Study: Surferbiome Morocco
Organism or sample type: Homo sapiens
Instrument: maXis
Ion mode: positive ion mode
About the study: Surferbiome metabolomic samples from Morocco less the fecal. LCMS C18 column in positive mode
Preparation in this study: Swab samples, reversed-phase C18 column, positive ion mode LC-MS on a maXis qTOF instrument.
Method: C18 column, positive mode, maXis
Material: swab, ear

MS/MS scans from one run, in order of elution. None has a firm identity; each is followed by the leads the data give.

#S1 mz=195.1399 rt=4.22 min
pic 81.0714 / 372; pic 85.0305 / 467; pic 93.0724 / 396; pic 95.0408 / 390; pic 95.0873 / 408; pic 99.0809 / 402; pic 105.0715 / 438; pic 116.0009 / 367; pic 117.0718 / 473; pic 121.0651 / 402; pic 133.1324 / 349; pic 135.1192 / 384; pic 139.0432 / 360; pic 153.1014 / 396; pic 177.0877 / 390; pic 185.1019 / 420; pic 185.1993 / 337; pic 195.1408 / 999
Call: Composition C12H19O2+; not identified further. Much of the strong signal is not assigned to this ion.

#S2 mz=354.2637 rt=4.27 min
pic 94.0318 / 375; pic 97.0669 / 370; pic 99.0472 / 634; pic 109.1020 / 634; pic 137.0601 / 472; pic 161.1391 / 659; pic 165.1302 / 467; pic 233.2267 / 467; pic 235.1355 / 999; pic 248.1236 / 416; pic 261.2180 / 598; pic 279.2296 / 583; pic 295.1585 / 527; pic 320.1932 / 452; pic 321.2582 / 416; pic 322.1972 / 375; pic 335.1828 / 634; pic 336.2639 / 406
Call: Tentative composition C20H36NO4+. This scan alone may not settle the call. Much of the strong signal is not assigned to this ion.

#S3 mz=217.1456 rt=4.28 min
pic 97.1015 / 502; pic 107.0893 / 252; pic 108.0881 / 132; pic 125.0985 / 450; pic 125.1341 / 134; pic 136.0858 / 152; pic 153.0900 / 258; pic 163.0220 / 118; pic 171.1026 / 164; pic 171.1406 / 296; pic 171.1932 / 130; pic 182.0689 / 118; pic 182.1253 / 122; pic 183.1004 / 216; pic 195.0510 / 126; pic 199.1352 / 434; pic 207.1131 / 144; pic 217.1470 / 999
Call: Composition C11H21O4+; not identified further.

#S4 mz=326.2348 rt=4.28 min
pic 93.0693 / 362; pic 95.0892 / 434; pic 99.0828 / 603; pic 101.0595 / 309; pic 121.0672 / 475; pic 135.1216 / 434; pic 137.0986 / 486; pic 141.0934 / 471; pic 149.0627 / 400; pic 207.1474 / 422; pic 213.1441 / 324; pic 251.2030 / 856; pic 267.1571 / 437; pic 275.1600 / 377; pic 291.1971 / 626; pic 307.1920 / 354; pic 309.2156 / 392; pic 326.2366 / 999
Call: Tentative composition C18H32NO4+.

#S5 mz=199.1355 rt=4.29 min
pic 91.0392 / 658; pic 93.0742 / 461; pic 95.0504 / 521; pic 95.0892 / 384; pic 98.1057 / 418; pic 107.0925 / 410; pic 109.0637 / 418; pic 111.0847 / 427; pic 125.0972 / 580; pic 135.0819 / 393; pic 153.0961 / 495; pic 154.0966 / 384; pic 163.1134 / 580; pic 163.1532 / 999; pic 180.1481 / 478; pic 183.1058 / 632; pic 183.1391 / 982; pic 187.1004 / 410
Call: Tentative composition C11H19O3+. This scan alone may not settle the call. Much of the strong signal is not assigned to this ion.

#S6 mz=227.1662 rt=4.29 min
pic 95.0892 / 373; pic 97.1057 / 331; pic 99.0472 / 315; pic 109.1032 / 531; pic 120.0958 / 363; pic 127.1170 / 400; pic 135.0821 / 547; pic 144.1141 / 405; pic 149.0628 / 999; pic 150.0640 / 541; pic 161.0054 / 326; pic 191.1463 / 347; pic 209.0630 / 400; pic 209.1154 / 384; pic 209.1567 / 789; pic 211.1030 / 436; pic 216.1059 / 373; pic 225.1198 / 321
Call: Tentative composition C13H23O3+. Much of the strong signal is not assigned to this ion.

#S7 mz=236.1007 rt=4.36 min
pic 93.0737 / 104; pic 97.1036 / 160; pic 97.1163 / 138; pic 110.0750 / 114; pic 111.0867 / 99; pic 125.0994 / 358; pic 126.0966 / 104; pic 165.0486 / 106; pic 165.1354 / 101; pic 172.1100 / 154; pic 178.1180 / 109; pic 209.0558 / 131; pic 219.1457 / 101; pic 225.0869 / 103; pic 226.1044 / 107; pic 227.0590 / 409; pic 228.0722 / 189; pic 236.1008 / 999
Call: Unknown.

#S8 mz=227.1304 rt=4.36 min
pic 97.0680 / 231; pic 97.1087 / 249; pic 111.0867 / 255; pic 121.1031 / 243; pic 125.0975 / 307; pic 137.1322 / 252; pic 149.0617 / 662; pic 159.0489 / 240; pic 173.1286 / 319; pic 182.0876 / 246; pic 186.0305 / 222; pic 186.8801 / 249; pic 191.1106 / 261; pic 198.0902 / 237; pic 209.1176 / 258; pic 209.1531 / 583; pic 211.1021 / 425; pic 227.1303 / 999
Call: Tentative composition C12H19O4+. May be an in-source fragment. Much of the strong signal is not assigned to this ion.
